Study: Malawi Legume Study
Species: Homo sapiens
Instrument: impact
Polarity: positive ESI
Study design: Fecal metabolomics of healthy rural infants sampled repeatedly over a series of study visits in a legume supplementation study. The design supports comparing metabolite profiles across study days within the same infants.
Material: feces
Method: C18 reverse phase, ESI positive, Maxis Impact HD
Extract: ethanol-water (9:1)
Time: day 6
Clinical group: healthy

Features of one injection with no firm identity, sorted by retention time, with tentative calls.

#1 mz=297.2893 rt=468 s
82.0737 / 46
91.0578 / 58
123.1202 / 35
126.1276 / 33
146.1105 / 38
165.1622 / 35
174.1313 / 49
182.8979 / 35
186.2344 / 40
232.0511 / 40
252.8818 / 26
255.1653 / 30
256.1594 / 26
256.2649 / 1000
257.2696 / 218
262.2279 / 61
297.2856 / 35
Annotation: Composition C18H37N2O+; not identified further. This scan alone may not settle the call.
Assigned peaks: 256.2649 C16H34NO+

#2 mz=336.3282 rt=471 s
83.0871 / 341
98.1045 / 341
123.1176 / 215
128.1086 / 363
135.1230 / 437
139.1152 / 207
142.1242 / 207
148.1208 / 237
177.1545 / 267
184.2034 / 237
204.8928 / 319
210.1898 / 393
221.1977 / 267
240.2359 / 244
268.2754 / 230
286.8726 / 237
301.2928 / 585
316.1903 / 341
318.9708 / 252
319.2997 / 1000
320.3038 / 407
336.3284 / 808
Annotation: Best ion formula, uncertain: C22H42NO+. Much of the strong signal is not assigned to this ion.

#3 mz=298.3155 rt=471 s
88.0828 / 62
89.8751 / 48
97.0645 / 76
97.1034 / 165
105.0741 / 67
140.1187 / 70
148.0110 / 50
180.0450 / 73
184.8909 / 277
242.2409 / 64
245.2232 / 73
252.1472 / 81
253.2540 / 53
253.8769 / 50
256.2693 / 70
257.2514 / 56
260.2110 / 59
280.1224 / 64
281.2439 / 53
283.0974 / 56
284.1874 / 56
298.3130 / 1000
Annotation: Losses from the precursor: C3H6 to 256.2693. Low-mass fragments fit 97.1034 C7H13+.
